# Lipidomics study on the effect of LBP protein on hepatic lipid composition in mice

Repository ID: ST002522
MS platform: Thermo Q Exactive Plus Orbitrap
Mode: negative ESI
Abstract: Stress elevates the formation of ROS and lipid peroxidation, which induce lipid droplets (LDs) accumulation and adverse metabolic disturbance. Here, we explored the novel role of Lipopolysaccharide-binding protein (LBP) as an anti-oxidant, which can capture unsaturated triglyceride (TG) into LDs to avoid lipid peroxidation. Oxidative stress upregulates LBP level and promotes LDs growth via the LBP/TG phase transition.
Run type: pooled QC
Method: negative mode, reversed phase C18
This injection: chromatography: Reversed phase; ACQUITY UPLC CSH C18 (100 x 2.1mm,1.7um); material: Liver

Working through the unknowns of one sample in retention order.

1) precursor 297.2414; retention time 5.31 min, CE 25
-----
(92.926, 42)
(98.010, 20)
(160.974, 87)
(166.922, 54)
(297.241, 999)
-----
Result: Ion formula C18H33O3-; adduct and structure open. This scan alone may not settle the call.

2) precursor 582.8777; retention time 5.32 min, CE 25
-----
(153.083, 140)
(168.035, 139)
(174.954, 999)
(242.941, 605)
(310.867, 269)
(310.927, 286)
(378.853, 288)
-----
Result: Likely inorganic or metal-containing ion. Confidence 0.80.

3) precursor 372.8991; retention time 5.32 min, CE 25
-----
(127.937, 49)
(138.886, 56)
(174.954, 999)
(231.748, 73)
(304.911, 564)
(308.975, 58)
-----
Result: Likely inorganic or metal-containing ion. This scan alone may not settle the call. Confidence 0.78.

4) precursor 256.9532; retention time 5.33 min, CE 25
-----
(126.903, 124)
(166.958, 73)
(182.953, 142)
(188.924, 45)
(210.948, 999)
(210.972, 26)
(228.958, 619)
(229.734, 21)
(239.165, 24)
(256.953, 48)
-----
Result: Likely inorganic or metal-containing ion. Confidence 0.80.

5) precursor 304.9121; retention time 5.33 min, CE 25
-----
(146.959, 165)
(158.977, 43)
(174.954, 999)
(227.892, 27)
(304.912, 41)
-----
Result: Ranked ion formulas (unconfirmed): C4H4ClN2O8P2- (69% of fragment height).

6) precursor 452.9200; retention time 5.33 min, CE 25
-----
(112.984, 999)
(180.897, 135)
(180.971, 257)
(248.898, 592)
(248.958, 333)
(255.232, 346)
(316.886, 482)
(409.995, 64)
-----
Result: Likely inorganic or metal-containing ion. Confidence 0.80.

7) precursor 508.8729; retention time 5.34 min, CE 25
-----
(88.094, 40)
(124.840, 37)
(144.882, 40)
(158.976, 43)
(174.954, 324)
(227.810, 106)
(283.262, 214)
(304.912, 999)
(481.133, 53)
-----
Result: Likely inorganic or metal-containing ion. Confidence 0.80.

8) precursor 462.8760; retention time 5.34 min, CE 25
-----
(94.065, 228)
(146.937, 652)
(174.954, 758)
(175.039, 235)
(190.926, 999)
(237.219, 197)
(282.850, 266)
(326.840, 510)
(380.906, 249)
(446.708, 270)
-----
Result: Likely inorganic or metal-containing ion. Confidence 0.80.

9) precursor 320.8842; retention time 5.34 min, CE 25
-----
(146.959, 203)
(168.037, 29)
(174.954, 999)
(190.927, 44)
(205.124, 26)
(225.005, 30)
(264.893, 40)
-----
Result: Likely inorganic or metal-containing ion. Confidence 0.80.

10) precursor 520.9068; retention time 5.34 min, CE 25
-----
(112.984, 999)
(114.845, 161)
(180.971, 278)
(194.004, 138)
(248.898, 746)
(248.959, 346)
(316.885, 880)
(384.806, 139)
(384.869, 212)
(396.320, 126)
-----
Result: Likely inorganic or metal-containing ion. Confidence 0.80.

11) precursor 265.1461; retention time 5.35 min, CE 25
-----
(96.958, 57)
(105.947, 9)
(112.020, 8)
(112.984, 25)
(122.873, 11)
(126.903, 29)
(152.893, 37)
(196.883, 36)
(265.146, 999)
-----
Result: Likely inorganic or metal-containing ion. Confidence 0.80.

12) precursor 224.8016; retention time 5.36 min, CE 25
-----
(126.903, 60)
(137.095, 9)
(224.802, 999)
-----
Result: Likely inorganic or metal-containing ion. This scan alone may not settle the call. Confidence 0.78.

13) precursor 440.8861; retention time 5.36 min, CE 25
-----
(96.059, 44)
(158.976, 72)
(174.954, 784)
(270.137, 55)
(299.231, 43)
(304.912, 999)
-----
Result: Likely inorganic or metal-containing ion. This scan alone may not settle the call. Confidence 0.78.

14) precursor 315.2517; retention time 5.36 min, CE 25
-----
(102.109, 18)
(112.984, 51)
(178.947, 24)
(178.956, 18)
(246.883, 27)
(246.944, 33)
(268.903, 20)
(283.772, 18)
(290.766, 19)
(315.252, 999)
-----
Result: Ion formula probably C18H35O4-. This scan alone may not settle the call.

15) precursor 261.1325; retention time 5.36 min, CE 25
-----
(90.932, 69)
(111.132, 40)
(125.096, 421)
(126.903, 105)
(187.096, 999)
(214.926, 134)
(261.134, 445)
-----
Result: Ion formula probably C12H21O6-. This scan alone may not settle the call. Confidence 0.83.
Peaks:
125.096: C8H13O-
187.096: C9H15O4- (loss of C3H6O2)
261.134: C12H21O6- precursor
